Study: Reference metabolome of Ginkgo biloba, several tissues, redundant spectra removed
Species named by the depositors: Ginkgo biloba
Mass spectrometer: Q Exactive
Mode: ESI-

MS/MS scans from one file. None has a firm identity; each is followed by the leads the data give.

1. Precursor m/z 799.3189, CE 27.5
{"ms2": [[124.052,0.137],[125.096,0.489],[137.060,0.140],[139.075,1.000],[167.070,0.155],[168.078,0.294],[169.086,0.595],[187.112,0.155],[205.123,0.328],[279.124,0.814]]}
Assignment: Low-mass fragments fit 168.078 C7H10N3O2-, 124.052 C5H6N3O-.

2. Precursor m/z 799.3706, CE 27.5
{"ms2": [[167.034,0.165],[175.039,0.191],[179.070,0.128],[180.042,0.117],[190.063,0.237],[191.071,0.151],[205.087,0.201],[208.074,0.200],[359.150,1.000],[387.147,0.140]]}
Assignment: Best ion formula, uncertain: C46H55O12-. (p = 0.57).
Peaks: 175.039 C10H7O3-; 180.042 C9H8O4-•; 191.071 C11H11O3-; 205.087 C12H13O3-; 208.074 C11H12O4-•; 359.150 C20H23O6-

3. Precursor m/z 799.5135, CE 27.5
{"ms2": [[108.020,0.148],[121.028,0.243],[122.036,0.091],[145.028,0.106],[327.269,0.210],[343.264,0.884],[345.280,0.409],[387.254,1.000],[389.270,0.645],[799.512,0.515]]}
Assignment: Low-mass fragments fit 122.036 C5H4N3O-, 108.020 C4H2N3O-.
